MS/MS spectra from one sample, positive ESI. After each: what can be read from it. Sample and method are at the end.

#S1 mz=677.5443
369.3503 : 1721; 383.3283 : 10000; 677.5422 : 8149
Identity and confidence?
Formula candidates: C40H73N2O6+ (score 0.11, explains 91%). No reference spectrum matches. RT 7.7 min.

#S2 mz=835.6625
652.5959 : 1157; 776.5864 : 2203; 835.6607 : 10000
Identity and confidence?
The ion is C47H93N2NaO6P+. This scan alone may not settle the call. RT 7.8 min.

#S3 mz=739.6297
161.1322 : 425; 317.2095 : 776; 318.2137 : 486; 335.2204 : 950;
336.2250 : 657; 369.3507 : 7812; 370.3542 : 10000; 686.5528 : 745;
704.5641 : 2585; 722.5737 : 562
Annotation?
Best ion formula, uncertain: C47H83N2O4+. This ion alone may not settle the call. RT 7.9 min.

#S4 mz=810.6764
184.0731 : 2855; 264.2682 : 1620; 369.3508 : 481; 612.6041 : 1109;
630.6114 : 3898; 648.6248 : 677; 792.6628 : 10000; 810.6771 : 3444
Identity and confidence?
Peaks explained: 648.6248 C42H82NO3+, 369.3508 C27H45+, 264.2682 C18H34N+. The ion is C48H92NO8+. RT 8.0 min.

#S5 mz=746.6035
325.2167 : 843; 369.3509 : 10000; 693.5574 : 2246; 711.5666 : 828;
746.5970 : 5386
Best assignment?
Formula candidates: C42H85NO7P+ (score 0.80, explains 97%). Top candidate: [M+H]+ of C42H84NO7P. Assuming C42H85NO7P+: fragments: 693.5574 C42H78O5P+, 369.3509 C27H45+, 325.2167 C22H29O2+. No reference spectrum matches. RT 8.0 min.

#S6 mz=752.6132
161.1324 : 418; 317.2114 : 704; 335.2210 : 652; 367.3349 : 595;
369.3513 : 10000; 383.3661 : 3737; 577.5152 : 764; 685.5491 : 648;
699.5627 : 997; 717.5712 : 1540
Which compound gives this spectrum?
Best ion formula, uncertain: C48H82NO5+. RT 8.0 min.

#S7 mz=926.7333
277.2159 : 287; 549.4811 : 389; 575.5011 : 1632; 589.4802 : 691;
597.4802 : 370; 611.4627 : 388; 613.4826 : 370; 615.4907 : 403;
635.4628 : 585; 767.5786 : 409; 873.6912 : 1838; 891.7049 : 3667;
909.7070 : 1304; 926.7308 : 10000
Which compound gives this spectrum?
Neutral losses: NH3 to 909.7070, H2O + NH3 to 891.7049. No confident formula. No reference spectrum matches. RT 8.0 min.

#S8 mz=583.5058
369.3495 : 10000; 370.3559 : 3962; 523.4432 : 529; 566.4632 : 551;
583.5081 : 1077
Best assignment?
Formula candidates: C34H67N2O5+ (score 0.11, explains 81%). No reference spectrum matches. RT 8.1 min.

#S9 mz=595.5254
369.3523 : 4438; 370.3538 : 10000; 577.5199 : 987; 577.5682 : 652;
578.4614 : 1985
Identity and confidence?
Best ion formula, uncertain: C37H71O5+. Much of the strong signal is not assigned to this ion. RT 8.1 min.

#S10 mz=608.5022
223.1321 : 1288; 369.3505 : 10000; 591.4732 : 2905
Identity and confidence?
Peaks explained: 591.4732 C40H63O3+, 369.3505 C27H45+, 223.1321 C13H19O3+. Tentatively Cc1ccc(OCCCCCC(=O)OC2CCC3(C)C(=CCC4C3CCC3(C)C(C(C)CCCC(C)C)CCC43)C2)cc1 or a related isomer (C40H62O3, [M+NH4]+). Likely class: Steroids and steroid derivatives. RT 8.1 min.
Chance of each structure for C40H62O3 [M+NH4]+: CCCCCCOc1ccc(C(=O)OC2CCC3(C)C(=CCC4C3CCC3(C)C(C(C)CCCC(C)C)CCC43)C2)cc1, p=30% | Cc1ccc(OCCCCCC(=O)OC2CCC3(C)C(=CCC4C3CCC3(C)C(C(C)CCCC(C)C)CCC43)C2)cc1, p=20% | CCCCCCCCC1CCC2C3CC=C4CC(OC(=O)Oc5ccc(CCCCCC)cc5)CCC4(C)C3CCC12C, p=7% | CCCCCCOc1ccccc1C(=O)OC1CCC2(C)C(=CCC3C2CCC2(C)C(C(C)CCCC(C)C)CCC32)C1, p=4% | something else, p=39%

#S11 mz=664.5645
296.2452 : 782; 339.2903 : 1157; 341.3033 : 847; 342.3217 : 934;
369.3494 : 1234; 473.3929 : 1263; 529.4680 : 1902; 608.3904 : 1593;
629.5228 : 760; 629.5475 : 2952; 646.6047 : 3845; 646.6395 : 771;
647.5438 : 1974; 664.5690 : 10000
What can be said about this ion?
Neutral losses: NH3 to 647.5438. Main product ions: 647.5438 C44H71O3+, 369.3494 C27H45+. Best ion formula, uncertain: C44H74NO3+. RT 8.1 min.

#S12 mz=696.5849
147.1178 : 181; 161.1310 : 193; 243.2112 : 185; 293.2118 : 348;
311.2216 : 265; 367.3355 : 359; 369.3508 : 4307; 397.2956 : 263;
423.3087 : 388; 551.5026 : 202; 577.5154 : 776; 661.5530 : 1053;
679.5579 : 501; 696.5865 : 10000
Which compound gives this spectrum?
Neutral losses: H2O + NH3 to 661.5530. Formula candidates: C40H78N3O6+ (score 0.63, explains 94%); C45H78NO4+ (score 0.12, explains 88%). Top candidate: [M+NH4]+ of C40H74N2O6. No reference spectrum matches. RT 8.1 min.

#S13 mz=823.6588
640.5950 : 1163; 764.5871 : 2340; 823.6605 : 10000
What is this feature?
Neutral losses: C3H9N to 764.5871. Best ion formula, uncertain: C46H93N2NaO6P+. This scan alone may not settle the call. RT 8.1 min.

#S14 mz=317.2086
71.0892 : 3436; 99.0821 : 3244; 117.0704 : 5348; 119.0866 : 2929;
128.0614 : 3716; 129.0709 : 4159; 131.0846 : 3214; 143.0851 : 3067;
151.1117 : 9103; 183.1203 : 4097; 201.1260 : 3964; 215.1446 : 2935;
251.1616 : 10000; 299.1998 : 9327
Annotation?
Neutral losses: H2O to 299.1998. Fragments with one fitting formula: 143.0851 C11H11+, 119.0866 C9H11+, 117.0704 C9H9+. Formula candidates: C18H30NaO3+ (score 0.25, explains 74%). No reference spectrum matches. RT 8.1 min.

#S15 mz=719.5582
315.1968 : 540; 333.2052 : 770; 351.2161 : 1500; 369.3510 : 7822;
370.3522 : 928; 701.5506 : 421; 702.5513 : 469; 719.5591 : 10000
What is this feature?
Main product ions: 369.3510 C27H45+, 351.2161 C20H31O5+, 333.2052 C20H29O4+, 315.1968 C20H27O3+. A weak lead: CE 20:5;O3, C47H74O5, [M+H]+. RT 8.1 min.

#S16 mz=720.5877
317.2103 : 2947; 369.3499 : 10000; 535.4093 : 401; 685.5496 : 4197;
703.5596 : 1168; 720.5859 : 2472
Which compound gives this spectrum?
Peaks explained: 369.3499 C27H45+, 317.2103 C20H29O3+. Tentatively CCCCCC(O)C=CC1C(=O)C=CC1CC=CCCCC(=O)OC1CCC2(C)C(=CCC3C2CCC2(C)C(C(C)CCCC(C)C)CCC32)C1 (C47H74O4, [M+NH4]+). RT 8.1 min.
Chance of each structure for C47H74O4 [M+NH4]+: CCCCCC(O)C=CC1C(=O)C=CC1CC=CCCCC(=O)OC1CCC2(C)C(=CCC3C2CCC2(C)C(C(C)CCCC(C)C)CCC32)C1, p=59% | something else, p=41%

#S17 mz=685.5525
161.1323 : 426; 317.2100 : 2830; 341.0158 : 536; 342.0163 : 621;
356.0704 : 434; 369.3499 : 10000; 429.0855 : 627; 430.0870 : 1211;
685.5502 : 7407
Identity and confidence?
Best ion formula, uncertain: C47H73O3+. This ion alone may not settle the call. RT 8.1 min.

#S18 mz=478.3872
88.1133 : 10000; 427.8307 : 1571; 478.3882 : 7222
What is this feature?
Best ion formula, uncertain: C29H52NO4+. Likely class: Steroids and steroid derivatives. RT 8.2 min.

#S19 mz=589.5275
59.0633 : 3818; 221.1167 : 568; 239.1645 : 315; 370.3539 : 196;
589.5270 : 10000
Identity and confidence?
The ion is C37H69N2O3+. This ion alone may not settle the call. RT 8.3 min.

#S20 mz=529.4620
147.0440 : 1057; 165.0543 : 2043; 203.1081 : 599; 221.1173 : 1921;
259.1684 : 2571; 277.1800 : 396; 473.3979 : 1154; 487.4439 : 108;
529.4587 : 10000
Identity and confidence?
Assigned ions: 259.1684 C17H23O2+, 165.0543 C9H9O3+. Tentatively CCCCCCCCCCCCCCCCCCOC(=O)C=Cc1cc(C(C)(C)C)c(O)c(C(C)(C)C)c1 or a related isomer (C35H60O3, [M+H]+). RT 8.4 min.
Chance of each structure for C35H60O3 [M+H]+: CCCCCCCCCCCCCCCCCCOC(=O)C=Cc1cc(C(C)(C)C)c(O)c(C(C)(C)C)c1, p=67% | something else, p=33%

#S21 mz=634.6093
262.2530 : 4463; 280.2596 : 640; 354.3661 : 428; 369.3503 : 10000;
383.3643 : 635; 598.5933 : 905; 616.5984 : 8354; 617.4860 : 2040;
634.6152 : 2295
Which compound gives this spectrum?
Fragments: 616.5984 C41H78NO2+, 598.5933 C41H76NO+, 262.2530 C18H32N+. The ion is C41H80NO3+. RT 8.4 min.

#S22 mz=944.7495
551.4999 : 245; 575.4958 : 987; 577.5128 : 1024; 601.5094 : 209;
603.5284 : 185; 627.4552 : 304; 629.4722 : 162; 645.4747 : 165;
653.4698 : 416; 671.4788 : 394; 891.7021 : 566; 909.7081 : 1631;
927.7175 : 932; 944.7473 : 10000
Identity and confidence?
Fragment formulas: 891.7021 C57H95O7+, 645.4747 C39H65O7+, 551.4999 C35H67O4+. Best ion formula, uncertain: C57H102NO9+. RT 8.5 min.

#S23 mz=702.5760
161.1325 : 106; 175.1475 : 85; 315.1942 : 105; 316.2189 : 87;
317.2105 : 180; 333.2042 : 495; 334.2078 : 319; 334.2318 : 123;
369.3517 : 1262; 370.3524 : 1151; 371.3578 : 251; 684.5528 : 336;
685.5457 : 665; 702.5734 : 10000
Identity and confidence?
Fragments with one fitting formula: 161.1325 C12H17+. No confident formula. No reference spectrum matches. RT 8.5 min.

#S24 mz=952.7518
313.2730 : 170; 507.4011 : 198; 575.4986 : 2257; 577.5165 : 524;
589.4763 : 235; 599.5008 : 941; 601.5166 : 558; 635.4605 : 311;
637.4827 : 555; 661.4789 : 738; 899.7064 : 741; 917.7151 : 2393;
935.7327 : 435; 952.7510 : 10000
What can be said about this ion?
Neutral losses: NH3 to 935.7327, H2O + NH3 to 917.7151. Best ion formula, uncertain: C57H103NNaO8+. This ion alone may not settle the call. RT 8.5 min.

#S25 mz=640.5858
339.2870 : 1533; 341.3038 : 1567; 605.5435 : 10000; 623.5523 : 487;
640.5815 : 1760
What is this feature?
Peaks explained: 341.3038 C21H41O3+, 339.2870 C21H39O3+. The ion is C39H78NO5+. RT 8.5 min.

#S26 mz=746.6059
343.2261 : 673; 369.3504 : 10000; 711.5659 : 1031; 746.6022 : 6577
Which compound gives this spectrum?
Peaks explained: 711.5659 C49H75O3+, 369.3504 C27H45+, 343.2261 C22H31O3+. Likely the lipid CE 22:6;O2 (C49H76O4, [M+NH4]+). RT 8.5 min.

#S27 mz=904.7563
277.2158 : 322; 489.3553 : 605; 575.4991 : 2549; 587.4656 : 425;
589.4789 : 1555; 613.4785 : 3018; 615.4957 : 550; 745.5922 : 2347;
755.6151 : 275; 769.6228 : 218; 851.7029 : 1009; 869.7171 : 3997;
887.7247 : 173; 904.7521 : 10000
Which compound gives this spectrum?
No confident formula. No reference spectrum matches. RT 8.6 min.

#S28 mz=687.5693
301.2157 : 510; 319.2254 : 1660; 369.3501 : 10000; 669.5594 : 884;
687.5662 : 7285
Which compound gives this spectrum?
A weak lead: CE 20:4;O2, C47H76O4, [M+H-H2O]+. This ion alone may not settle the call. RT 8.6 min.

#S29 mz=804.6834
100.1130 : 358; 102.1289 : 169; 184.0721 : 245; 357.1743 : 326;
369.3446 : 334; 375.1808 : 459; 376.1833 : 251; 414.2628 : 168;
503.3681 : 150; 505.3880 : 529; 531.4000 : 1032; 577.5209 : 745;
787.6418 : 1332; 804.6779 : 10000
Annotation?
Fragments with one fitting formula: 102.1289 C6H16N+, 100.1130 C6H14N+. No confident formula. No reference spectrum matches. RT 8.6 min.

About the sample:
Source: Rattus norvegicus
Study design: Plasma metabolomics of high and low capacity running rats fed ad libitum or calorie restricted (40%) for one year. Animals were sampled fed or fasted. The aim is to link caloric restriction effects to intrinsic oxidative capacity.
This injection: time: 52 weeks of diet; feeding state: Fast; treatment: ad libitum feeding; genotype: low capacity runner; method: reversed phase LC-QTOF; material: plasma
Dataset: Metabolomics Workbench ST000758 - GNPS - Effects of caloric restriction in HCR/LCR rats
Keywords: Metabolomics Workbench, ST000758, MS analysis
